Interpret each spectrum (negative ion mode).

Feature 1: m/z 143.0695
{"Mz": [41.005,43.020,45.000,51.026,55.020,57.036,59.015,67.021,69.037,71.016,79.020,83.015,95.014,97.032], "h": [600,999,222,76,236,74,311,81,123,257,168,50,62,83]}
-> Unknown. The spectrum may be mixed. Elutes at 1.3 min. Energy setting: 30.

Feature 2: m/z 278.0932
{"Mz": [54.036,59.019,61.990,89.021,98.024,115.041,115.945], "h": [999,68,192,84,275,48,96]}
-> Fragments with one fitting formula: 98.024 C4H4NO2-, 54.036 C3H4N-. Tentative formulas, best first: C16H12N3O2- (50% of fragment height). Elutes at 1.3 min. Energy setting: 30.

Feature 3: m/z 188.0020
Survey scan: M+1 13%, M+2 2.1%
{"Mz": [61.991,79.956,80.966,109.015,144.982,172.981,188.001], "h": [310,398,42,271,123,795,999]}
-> Best ion formula, uncertain: C6H6NO4S-. This scan alone may not settle the call. Much of the strong signal is not assigned to this ion. Elutes at 1.2 min. Energy setting: 30.

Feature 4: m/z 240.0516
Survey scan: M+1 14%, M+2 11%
{"Mz": [40.019,67.019,69.035,71.013,83.014,85.029,97.028,111.044,124.041,125.026,139.040,148.040,166.051,196.062], "h": [160,149,73,176,87,65,687,121,999,72,199,811,71,108], "ann": ["C2H2N-","C4H3O- (C6H7NO5 lost)","C4H5O- (C6H5NO5 lost)","C3H3O2- (C7H7NO4 lost)","C4H3O2- (C6H7NO4 lost)","C4H5O2- (C6H5NO4 lost)","","","C6H6NO2- (C4H4O4 lost)","","C7H7O3- (C3H3NO3 lost)","C8H6NO2- (C2H4O4 lost)","C8H8NO3- (C2H2O3 lost)","C9H10NO4- (CO2 lost)"]}
-> Ion C10H10NO6-, likely [M-H]- of C10H11NO6; structure open. Elutes at 1.2 min. Energy setting: 30.

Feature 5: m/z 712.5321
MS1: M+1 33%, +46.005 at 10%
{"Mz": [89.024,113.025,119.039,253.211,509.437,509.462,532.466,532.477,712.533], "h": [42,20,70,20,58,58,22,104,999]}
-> Composition C40H74NO9-; not identified further. This scan alone may not settle the call. Elutes at 1.2 min. Energy setting: 30.

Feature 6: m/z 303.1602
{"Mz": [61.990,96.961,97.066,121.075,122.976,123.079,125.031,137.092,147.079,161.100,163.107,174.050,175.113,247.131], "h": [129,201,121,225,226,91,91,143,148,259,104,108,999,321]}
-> Best ion formula, uncertain: C18H23O4-. Much of the strong signal is not assigned to this ion. The spectrum may be mixed. Elutes at 1.3 min. Energy setting: 30.

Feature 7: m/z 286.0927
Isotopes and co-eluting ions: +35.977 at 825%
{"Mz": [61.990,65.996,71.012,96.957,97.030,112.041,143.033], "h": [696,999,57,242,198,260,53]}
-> Fragments with one fitting formula: 112.041 C5H6NO2-, 97.030 C5H5O2-. Elutes at 1.4 min. Energy setting: 30.

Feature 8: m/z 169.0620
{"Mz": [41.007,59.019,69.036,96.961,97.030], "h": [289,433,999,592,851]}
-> Ion C7H9N2O3-, likely [M-H]- of C7H10N2O3; structure open. Much of the strong signal is not assigned to this ion. The spectrum may be mixed. Elutes at 1.2 min. Energy setting: 30.

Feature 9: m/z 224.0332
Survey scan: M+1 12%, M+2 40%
{"Mz": [57.038,59.014,61.989,69.037,71.013,79.019,97.033,113.024,114.030,124.039,125.025,143.031,161.040,161.055], "h": [60,132,999,132,235,118,261,141,113,89,267,222,67,235], "ann": ["","C2H3O2- (C5H8ClNO3 lost)","","","","C5H3O- (C2H8ClNO4 lost)","","C5H5O3- (C2H6ClNO2 lost)","","","C6H5O3- (CH6ClNO2 lost)","","",""]}
-> Best ion formula, uncertain: C7H11ClNO5-. This scan alone may not settle the call. Elutes at 1.2 min. Energy setting: 30.

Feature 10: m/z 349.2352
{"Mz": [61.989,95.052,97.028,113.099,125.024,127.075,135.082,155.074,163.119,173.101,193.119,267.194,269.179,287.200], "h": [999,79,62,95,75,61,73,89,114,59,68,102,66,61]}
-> Fragments with one fitting formula: 135.082 C9H11O-, 125.024 C6H5O3-. Tentative formulas, best first: C16H33N2O6- (47% of fragment height). The spectrum may be mixed. Elutes at 1.2 min. Energy setting: 30.

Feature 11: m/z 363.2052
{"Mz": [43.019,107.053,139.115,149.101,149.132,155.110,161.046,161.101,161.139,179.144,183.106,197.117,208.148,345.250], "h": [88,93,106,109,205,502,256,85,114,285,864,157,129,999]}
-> Fragments with one fitting formula: 43.019 C2H3O-. Elutes at 1.3 min. Energy setting: 30.

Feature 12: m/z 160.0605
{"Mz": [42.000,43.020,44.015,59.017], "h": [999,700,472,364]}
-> Composition C6H10NO4-; not identified further. This scan alone may not settle the call. Much of the strong signal is not assigned to this ion. Elutes at 1.2 min. Energy setting: 30.

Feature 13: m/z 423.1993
{"Mz": [59.013,61.990,85.030,97.030,99.009,99.043,181.084,243.200,407.254], "h": [143,146,642,274,92,231,999,145,375], "ann": ["C2H3O2-","","C4H5O2-","","C4H3O3-","C3H6F3-","","",""]}
-> Best ion formula, uncertain: C20H30F3O6-. This ion alone may not settle the call. Elutes at 1.3 min. Energy setting: 30.

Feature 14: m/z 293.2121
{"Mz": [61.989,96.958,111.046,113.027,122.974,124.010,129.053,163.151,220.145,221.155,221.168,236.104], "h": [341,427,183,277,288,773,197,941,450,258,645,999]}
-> Best ion formula, uncertain: C18H29O3-. The spectrum may be mixed. Elutes at 1.2 min. Energy setting: 30.

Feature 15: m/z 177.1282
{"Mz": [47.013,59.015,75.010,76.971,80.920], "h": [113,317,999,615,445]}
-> Best ion formula, uncertain: C12H17O-. Much of the strong signal is not assigned to this ion. The spectrum may be mixed. Elutes at 1.2 min. Energy setting: 30.

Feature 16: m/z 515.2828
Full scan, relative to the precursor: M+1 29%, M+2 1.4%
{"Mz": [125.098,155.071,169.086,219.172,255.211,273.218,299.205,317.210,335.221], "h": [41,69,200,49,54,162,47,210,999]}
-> Mass differences fit C6H12O6 to 335.221. Tentative formulas, best first: C24H44N4O4PS- (92% of fragment height). Elutes at 1.2 min. Energy setting: 30.

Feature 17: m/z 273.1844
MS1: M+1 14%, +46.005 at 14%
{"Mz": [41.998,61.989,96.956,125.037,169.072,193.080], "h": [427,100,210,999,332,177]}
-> Best ion formula, uncertain: C18H25O2-. This ion alone may not settle the call. Much of the strong signal is not assigned to this ion. Elutes at 1.3 min. Energy setting: 30.

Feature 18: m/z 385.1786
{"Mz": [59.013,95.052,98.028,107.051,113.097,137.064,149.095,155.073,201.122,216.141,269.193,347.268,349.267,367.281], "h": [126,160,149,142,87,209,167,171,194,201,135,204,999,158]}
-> Best ion formula, uncertain: C20H30ClO5-. This ion alone may not settle the call. Much of the strong signal is not assigned to this ion. The spectrum may be mixed. Elutes at 1.4 min. Energy setting: 30.

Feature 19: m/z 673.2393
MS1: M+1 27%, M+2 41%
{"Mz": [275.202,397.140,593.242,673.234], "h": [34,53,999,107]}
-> Tentative formulas, best first: C35H42ClO11- (94% of fragment height). Elutes at 1.2 min. Energy setting: 30.

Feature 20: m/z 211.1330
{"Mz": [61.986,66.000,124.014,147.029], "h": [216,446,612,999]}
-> Best ion formula, uncertain: C12H19O3-. Possibly formed in the source. Much of the strong signal is not assigned to this ion. The spectrum may be mixed. Elutes at 1.3 min. Energy setting: 30.

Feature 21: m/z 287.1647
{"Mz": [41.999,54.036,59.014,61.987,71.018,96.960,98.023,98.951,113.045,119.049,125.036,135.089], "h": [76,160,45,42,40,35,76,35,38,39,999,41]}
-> Best ion formula, uncertain: C18H23O3-. This ion alone may not settle the call. Much of the strong signal is not assigned to this ion. The spectrum may be mixed. Elutes at 1.3 min. Energy setting: 30.

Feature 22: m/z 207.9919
{"Mz": [42.001,43.023,45.994,57.975,78.011,79.958,80.966,90.011,121.981,121.986,122.971], "h": [121,244,537,532,247,999,168,353,463,103,103], "ann": ["","","","CNS- (C4H6O6 lost)","","","","","","",""]}
-> Best ion formula, uncertain: C5H6NO6S-. The spectrum may be mixed. Elutes at 1.4 min. Energy setting: 30.

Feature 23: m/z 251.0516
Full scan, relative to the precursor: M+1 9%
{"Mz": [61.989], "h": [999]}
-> Best ion formula, uncertain: C7H11N2O8-. Elutes at 1.2 min. Energy setting: 30.

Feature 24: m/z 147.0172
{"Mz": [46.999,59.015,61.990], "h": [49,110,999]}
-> Best ion formula, uncertain: C5H4N2NaO2-. This ion alone may not settle the call. Much of the strong signal is not assigned to this ion. The spectrum may be mixed. Elutes at 1.3 min. Energy setting: 30.

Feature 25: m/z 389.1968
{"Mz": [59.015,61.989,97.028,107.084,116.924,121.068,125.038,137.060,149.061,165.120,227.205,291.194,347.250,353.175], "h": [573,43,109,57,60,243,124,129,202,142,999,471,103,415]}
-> Best ion formula, uncertain: C22H29O6-. This scan alone may not settle the call. Elutes at 1.3 min. Energy setting: 30.

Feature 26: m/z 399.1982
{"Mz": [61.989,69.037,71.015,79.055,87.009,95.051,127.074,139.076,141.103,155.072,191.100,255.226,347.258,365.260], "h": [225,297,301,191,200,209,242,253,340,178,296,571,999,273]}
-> Fragments with one fitting formula: 155.072 C8H11O3-, 87.009 C3H3O3-, 79.055 C6H7-. The spectrum may be mixed. Elutes at 1.3 min. Energy setting: 30.

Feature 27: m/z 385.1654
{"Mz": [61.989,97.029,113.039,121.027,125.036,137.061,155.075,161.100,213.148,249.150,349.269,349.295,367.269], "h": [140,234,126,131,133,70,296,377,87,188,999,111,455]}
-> Best ion formula, uncertain: C22H25O6-. Much of the strong signal is not assigned to this ion. The spectrum may be mixed. Elutes at 1.2 min. Energy setting: 30.

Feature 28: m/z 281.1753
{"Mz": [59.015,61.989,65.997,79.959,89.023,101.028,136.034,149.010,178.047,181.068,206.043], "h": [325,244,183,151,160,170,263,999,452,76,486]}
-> Best ion formula, uncertain: C16H25O4-. Much of the strong signal is not assigned to this ion. The spectrum may be mixed. Elutes at 1.3 min. Energy setting: 30.

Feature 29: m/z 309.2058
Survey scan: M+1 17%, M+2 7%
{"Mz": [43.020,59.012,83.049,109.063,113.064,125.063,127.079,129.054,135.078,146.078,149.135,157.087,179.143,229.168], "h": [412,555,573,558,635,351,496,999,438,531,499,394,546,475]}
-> Best ion formula, uncertain: C18H29O4-. This scan alone may not settle the call. Much of the strong signal is not assigned to this ion. Elutes at 1.3 min. Energy setting: 30.

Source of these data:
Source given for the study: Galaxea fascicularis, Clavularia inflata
MS platform: ABI Sciex 6600 TripleTOF
Preparation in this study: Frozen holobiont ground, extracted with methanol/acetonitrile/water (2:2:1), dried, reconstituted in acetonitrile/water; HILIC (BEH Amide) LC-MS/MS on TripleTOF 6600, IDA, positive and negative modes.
This injection: treatment: control (27 °C); material: whole coral holobiont; time: 72 h; method: HILIC, negative mode
Study: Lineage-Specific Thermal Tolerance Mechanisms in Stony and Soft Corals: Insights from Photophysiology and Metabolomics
